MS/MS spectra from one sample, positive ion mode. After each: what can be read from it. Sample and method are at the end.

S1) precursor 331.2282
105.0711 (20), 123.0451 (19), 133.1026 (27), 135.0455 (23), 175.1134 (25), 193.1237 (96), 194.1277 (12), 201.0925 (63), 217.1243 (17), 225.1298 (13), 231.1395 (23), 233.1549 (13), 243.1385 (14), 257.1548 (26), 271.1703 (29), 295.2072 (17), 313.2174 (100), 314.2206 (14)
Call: Tentatively 11-Hydroxy-THC, CCCCCc1cc(O)c2c(c1)OC(C)(C)C1CCC(CO)=CC21 or a related isomer (C21H30O3, [M+H]+). Eluted at 6.4 min.
Peak formulas, by exact mass: 105.0711 C8H9+; 123.0451 C7H7O2+; 133.1026 C10H13+; 135.0455 C8H7O2+; 175.1134 C12H15O+; 193.1237 C12H17O2+; 201.0925 C13H13O2+; 217.1243 C14H17O2+; 231.1395 C15H19O2+; 233.1549 C15H21O2+ (loss of C6H10O); 243.1385 C16H19O2+ (loss of C5H12O); 257.1548 C17H21O2+ (loss of C4H10O); 271.1703 C18H23O2+ (loss of C3H8O); 295.2072 C21H27O+ (loss of 2 H2O); 313.2174 C21H29O2+ (loss of H2O)
Structure candidates for C21H30O3 [M+H]+, most likely first: 37% 11-Hydroxy-THC, CCCCCc1cc(O)c2c(c1)OC(C)(C)C1CCC(CO)=CC21; 18% 7-Hydroxycannabidiol, C=C(C)C1CCC(CO)=CC1c1c(O)cc(CCCCC)cc1O; 11% 8-Hydroxy-delta-9-THC, CCCCCc1cc(O)c2c(c1)OC(C)(C)C1CC(O)C(C)=CC21; 9% 6beta-hydroxycannabidiol, C=C(C)C1CC(O)C(C)=CC1c1c(O)cc(CCCCC)cc1O; 4% CCCCCc1cc(O)c2c(c1)OC(C)(C)C1CC=C(C)C(O)C21; 21% something else

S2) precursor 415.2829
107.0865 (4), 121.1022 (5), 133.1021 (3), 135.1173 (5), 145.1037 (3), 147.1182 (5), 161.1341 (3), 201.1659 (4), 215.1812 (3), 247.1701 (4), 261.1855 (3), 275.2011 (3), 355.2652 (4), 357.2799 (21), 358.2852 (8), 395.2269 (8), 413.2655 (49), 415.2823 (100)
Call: The ion is C24H40NaO4+. Eluted at 5.9 min.

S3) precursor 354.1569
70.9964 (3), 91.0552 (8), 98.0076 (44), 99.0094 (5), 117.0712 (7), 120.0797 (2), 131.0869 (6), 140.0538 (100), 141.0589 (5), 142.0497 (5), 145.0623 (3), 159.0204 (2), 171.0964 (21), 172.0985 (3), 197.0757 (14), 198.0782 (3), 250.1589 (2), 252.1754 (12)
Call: Small ions: 131.0869 C10H11+, 117.0712 C9H9+, 91.0552 C7H7+. No confident formula. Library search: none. Eluted at 5.7 min.

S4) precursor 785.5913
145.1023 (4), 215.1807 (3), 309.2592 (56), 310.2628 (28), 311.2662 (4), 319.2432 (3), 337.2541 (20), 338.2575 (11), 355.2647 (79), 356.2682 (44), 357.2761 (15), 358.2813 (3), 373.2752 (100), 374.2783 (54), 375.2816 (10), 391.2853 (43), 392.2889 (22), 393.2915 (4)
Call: Ion formula probably C48H81O8+. Eluted at 5.6 min.
Peak formulas, by exact mass: 309.2592 C23H33+; 337.2541 C24H33O+; 355.2647 C24H35O2+; 373.2752 C24H37O3+; 391.2853 C24H39O4+

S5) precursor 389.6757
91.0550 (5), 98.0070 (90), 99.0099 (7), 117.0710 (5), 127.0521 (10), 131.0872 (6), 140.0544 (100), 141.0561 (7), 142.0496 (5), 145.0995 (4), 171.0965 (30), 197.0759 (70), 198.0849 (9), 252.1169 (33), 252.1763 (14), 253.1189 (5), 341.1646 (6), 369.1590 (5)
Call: Small ions: 131.0872 C10H11+, 117.0710 C9H9+, 91.0550 C7H7+. No confident formula. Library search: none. Eluted at 5.5 min.

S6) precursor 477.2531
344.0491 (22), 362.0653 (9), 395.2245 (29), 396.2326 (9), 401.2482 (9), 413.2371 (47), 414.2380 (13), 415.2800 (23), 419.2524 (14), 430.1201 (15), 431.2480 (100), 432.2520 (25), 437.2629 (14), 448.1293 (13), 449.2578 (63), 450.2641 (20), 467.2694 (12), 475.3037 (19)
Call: Losses from the precursor: CO to 449.2578, CH2O2 to 431.2480, CH2O2 + H2O to 413.2371. Tentative formulas, best first: C25H38N2O5P+ (score 0.17, explains 53%). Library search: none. Eluted at 5.9 min.

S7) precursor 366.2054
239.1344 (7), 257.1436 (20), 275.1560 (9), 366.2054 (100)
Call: [M+Na]+ of C21H29NO3, probably Piperolein B, O=C(CCCCCCC=Cc1ccc2c(c1)OCO2)N1CCCCC1. Class: Benzodioxoles. This ion alone may not settle the call. Eluted at 6.8 min.

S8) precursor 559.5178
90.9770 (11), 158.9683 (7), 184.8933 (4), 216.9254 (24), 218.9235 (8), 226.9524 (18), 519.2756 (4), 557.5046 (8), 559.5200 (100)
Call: Reads as inorganic or metal-containing ion. Eluted at 10.9 min.

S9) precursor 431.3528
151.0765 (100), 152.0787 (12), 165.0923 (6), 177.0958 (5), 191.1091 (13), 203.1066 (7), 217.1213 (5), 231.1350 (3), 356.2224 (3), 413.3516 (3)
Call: Likely formula C28H46O3 ([M+H]+, ion C28H47O3+). Class: Prenol lipids. Eluted at 7.4 min.
Peak formulas, by exact mass: 151.0765 C9H11O2+; 165.0923 C10H13O2+; 191.1091 C12H15O2+; 203.1066 C13H15O2+
Structure candidates for C28H46O3 [M+H]+, most likely first: 8% Cc1c(O)cc2c(c1C)OC(C)(C(=O)CCC(C)CCCC(C)CCCC(C)C)CC2 (in silico); 4% Cc1c(O)cc2c(c1C)OC(C)(CCCC(C)CCCC(C)CCCC(C)C)CC2=O; 88% something else

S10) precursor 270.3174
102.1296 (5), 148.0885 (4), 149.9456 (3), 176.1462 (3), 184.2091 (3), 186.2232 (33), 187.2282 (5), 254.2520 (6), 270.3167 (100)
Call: The ion is C18H40N+. Class: Organonitrogen compounds. This scan alone may not settle the call. Eluted at 10.6 min.
Peak formulas, by exact mass: 102.1296 C6H16N+; 184.2091 C12H26N+ (loss of C6H14); 186.2232 C12H28N+ (loss of C6H12); 270.3167 precursor

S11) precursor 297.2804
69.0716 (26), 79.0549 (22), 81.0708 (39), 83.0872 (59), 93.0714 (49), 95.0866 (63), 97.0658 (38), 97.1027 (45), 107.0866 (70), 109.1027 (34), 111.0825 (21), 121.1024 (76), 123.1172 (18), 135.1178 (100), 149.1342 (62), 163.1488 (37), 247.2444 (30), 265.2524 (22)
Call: Tentatively the lipid FA 18:1 methyl ester (C19H36O2, [M+H]+). Eluted at 7.9 min.
Peak formulas, by exact mass: 69.0716 C5H9+; 79.0549 C6H7+; 81.0708 C6H9+; 83.0872 C6H11+; 93.0714 C7H9+; 95.0866 C7H11+; 97.0658 C6H9O+; 97.1027 C7H13+; 107.0866 C8H11+; 109.1027 C8H13+; 111.0825 C7H11O+; 121.1024 C9H13+; 123.1172 C9H15+; 135.1178 C10H15+; 149.1342 C11H17+; 163.1488 C12H19+; 247.2444 C18H31+ (loss of CH6O2); 265.2524 C18H33O+ (loss of CH4O)

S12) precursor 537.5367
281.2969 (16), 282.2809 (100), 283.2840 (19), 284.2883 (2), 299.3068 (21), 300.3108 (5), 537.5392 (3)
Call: Tentatively N-[2-(hexadecanoylamino)ethyl]hexadecanamide, CCCCCCCCCCCCCCCC(=O)NCCNC(=O)CCCCCCCCCCCCCCC or a related isomer (C34H68N2O2, [M+H]+). Class: Fatty Acyls. Eluted at 11.3 min.
Peak formulas, by exact mass: 281.2969 C18H37N2+; 282.2809 C18H36NO+; 299.3068 C18H39N2O+; 537.5392 precursor
Structure candidates for C34H68N2O2 [M+H]+, most likely first: 68% N-[2-(hexadecanoylamino)ethyl]hexadecanamide, CCCCCCCCCCCCCCCC(=O)NCCNC(=O)CCCCCCCCCCCCCCC; 32% something else

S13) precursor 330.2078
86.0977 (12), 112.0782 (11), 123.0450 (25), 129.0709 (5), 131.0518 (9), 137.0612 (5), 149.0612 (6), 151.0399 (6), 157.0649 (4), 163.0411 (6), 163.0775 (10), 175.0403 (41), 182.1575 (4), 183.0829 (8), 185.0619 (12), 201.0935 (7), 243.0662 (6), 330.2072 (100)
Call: Likely formula C20H27NO3 ([M+H]+, ion C20H28NO3+). Eluted at 5.3 min.
Peak formulas, by exact mass: 86.0977 C5H12N+; 123.0450 C7H7O2+; 129.0709 C10H9+; 137.0612 C8H9O2+; 149.0612 C9H9O2+; 151.0399 C8H7O3+; 157.0649 C11H9O+; 163.0411 C9H7O3+; 163.0775 C10H11O2+; 175.0403 C10H7O3+; 183.0829 C13H11O+; 185.0619 C12H9O2+; 201.0935 C13H13O2+; 330.2072 precursor
Structure candidates for C20H27NO3 [M+H]+, most likely first: 11% O=C(C=CC=CCCCCc1ccc(O)c(O)c1)N1CCCCC1 (in silico); 89% something else

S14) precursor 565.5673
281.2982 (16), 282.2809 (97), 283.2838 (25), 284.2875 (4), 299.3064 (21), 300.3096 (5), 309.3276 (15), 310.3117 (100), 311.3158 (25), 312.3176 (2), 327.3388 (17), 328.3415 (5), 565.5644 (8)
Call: Likely N-[2-(hexadecanoylamino)ethyl]octadecanamide, CCCCCCCCCCCCCCCCCC(=O)NCCNC(=O)CCCCCCCCCCCCCCC or a close isomer (C36H72N2O2, [M+H]+). Class: Fatty Acyls. Eluted at 9.5 min.
Peak formulas, by exact mass: 281.2982 C18H37N2+; 282.2809 C18H36NO+; 299.3064 C18H39N2O+; 309.3276 C20H41N2+; 310.3117 C20H40NO+; 327.3388 C20H43N2O+
Structure candidates for C36H72N2O2 [M+H]+, most likely first: 73% N-[2-(hexadecanoylamino)ethyl]octadecanamide, CCCCCCCCCCCCCCCCCC(=O)NCCNC(=O)CCCCCCCCCCCCCCC; 27% something else

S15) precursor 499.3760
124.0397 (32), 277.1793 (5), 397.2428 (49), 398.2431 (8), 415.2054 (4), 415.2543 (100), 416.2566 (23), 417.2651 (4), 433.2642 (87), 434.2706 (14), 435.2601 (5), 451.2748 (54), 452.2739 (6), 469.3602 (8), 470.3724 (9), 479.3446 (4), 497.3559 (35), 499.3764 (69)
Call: Ion formula probably C30H52NaO4+. This scan alone may not settle the call. Some main peaks are unassigned, so the spectrum may be mixed. Eluted at 6.9 min.

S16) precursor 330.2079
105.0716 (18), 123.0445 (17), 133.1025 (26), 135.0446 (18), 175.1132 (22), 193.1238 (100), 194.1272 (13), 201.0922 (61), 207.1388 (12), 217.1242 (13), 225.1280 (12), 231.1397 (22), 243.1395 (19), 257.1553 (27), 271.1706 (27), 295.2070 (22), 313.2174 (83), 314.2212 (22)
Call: Ion formula probably C20H28NO3+. Eluted at 6.4 min.
Peak formulas, by exact mass: 105.0716 C8H9+; 123.0445 C7H7O2+; 133.1025 C10H13+; 135.0446 C8H7O2+; 175.1132 C12H15O+; 193.1238 C12H17O2+; 201.0922 C13H13O2+; 207.1388 C13H19O2+; 217.1242 C14H17O2+; 225.1280 C16H17O+; 231.1397 C15H19O2+ (loss of C5H9NO); 243.1395 C16H19O2+ (loss of C4H9NO); 257.1553 C17H21O2+ (loss of C3H7NO); 271.1706 C18H23O2+ (loss of C2H5NO)

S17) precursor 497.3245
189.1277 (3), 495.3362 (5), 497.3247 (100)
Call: Ion formula probably C29H46NaO5+. This ion alone may not settle the call. Eluted at 6.7 min.

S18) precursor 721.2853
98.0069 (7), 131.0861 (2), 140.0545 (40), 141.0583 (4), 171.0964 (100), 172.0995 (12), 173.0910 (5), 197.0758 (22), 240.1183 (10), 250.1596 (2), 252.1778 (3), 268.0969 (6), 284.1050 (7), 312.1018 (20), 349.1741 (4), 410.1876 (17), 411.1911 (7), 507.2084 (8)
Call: [M+H]+ of C36H44N6O6S2, probably CC(C)c1nc(CN(C)C(=O)NC(CC(=O)O)C(=O)NC(CCC(Cc2ccccc2)NC(=O)OCc2cncs2)Cc2ccccc2)cs1. Eluted at 5.7 min.
Peak formulas, by exact mass: 98.0069 C4H4NS+; 140.0545 C7H10NS+; 171.0964 C8H15N2S+; 197.0758 C9H13N2OS+; 240.1183 C11H18N3OS+
Structure candidates for C36H44N6O6S2 [M+H]+, most likely first: 77% CC(C)c1nc(CN(C)C(=O)NC(CC(=O)O)C(=O)NC(CCC(Cc2ccccc2)NC(=O)OCc2cncs2)Cc2ccccc2)cs1; 23% something else

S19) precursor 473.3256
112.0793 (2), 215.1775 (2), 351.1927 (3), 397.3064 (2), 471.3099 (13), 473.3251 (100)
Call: The ion is C27H46NaO5+. This scan alone may not settle the call. Eluted at 6.0 min.

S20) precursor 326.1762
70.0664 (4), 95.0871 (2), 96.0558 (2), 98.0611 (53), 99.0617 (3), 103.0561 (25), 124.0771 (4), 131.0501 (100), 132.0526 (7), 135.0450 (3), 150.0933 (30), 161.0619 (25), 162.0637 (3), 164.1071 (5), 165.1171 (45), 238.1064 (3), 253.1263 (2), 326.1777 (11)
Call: [M+H]+ of C20H23NO3, probably O=C(C=CC=CCCC=Cc1ccc2c(c1)OCO2)N1CCCC1. Class: Benzodioxoles. Eluted at 6.0 min.
Peak formulas, by exact mass: 70.0664 C4H8N+ pyrrolinium (proline/pyrrolidine immonium); 98.0611 C5H8NO+; 103.0561 C8H7+; 124.0771 C7H10NO+; 131.0501 C9H7O+; 150.0933 C9H12NO+; 161.0619 C10H9O2+; 164.1071 C10H14NO+; 326.1777 precursor
Structure candidates for C20H23NO3 [M+H]+, most likely first: 70% O=C(C=CC=CCCC=Cc1ccc2c(c1)OCO2)N1CCCC1; 30% something else

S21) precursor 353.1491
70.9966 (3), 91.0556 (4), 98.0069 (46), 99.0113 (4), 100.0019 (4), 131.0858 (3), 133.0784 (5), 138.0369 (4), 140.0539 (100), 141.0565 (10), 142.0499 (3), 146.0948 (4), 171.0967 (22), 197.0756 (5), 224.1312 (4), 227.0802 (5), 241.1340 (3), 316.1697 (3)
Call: Ion formula probably C16H25N4OS2+. Eluted at 5.8 min.
Peak formulas, by exact mass: 98.0069 C4H4NS+; 133.0784 C8H9N2+; 140.0539 C7H10NS+; 171.0967 C8H15N2S+; 197.0756 C9H13N2OS+

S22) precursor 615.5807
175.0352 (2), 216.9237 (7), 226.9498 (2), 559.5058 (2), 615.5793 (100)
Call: Reads as inorganic or metal-containing ion. This scan alone may not settle the call. Eluted at 11.6 min.

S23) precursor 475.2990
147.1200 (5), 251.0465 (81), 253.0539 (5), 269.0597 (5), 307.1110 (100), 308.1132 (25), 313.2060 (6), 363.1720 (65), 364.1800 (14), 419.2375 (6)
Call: Likely formula C28H43O4P ([M+H]+, ion C28H44O4P+). Class: Organic phosphoric acids and derivatives. Eluted at 7.7 min.
Peak formulas, by exact mass: 251.0465 C12H12O4P+; 307.1110 C16H20O4P+; 363.1720 C20H28O4P+; 419.2375 C24H36O4P+ (loss of C4H8)
Structure candidates for C28H43O4P [M+H]+, most likely first: 30% bis(2,4-ditert-butylphenyl) hydrogen phosphate, CC(C)(C)c1ccc(OP(=O)(O)Oc2ccc(C(C)(C)C)cc2C(C)(C)C)c(C(C)(C)C)c1; 7% bis(2,6-ditert-butylphenyl) hydrogen phosphate, CC(C)(C)c1cccc(C(C)(C)C)c1OP(=O)(O)Oc1c(C(C)(C)C)cccc1C(C)(C)C; 4% CC(C)(C)CC(C)(C)c1ccc(OP(=O)(O)Oc2ccc(C(C)(C)CC(C)(C)C)cc2)cc1; 3% bis(3,5-ditert-butylphenyl) hydrogen phosphate, CC(C)(C)c1cc(OP(=O)(O)Oc2cc(C(C)(C)C)cc(C(C)(C)C)c2)cc(C(C)(C)C)c1; 56% something else

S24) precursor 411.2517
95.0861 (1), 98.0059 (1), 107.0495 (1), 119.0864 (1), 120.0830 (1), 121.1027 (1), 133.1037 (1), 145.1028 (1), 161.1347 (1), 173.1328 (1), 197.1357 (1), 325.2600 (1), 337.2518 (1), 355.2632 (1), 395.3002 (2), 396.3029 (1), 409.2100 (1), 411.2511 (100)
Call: Likely formula C24H36O4 ([M+Na]+, ion C24H36NaO4+). This scan alone may not settle the call. Eluted at 5.6 min.
Peak formulas, by exact mass: 95.0861 C7H11+; 107.0495 C7H7O+; 119.0864 C9H11+; 121.1027 C9H13+; 133.1037 C10H13+; 145.1028 C11H13+; 161.1347 C12H17+; 197.1357 C15H17+; 337.2518 C22H34NaO+ (loss of C2H2O3)
Structure candidates for C24H36O4 [M+Na]+, most likely first: 40% 3,12-Diketocholanic acid, CC(CCC(=O)O)C1CCC2C3CCC4CC(=O)CCC4(C)C3CC(=O)C12C; 9% 3,7-Diketocholanic acid, CC(CCC(=O)O)C1CCC2C3C(=O)CC4CC(=O)CCC4(C)C3CCC12C; 4% 7,12-Dioxo-5beta-cholan-24-oic acid, CC(CCC(=O)O)C1CCC2C3C(=O)CC4CCCCC4(C)C3CC(=O)C12C; 3% CC(CCCO)C1CCC2C3C(=O)CC4CC(=O)CCC4(C)C3CC(=O)C12C; 44% something else

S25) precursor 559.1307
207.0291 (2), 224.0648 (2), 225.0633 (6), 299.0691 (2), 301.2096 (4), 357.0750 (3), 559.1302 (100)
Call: Reads as siloxane background ion. This scan alone may not settle the call. Eluted at 8.2 min.

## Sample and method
Species: Homo sapiens
MS platform: maXis
Preparation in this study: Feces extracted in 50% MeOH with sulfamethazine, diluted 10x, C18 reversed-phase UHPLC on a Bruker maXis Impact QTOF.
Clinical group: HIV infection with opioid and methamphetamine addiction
Method: C18 RP-UHPLC, Bruker maXis Impact
Extract: 50% methanol
Treatment: no buffer
Material: feces
Title: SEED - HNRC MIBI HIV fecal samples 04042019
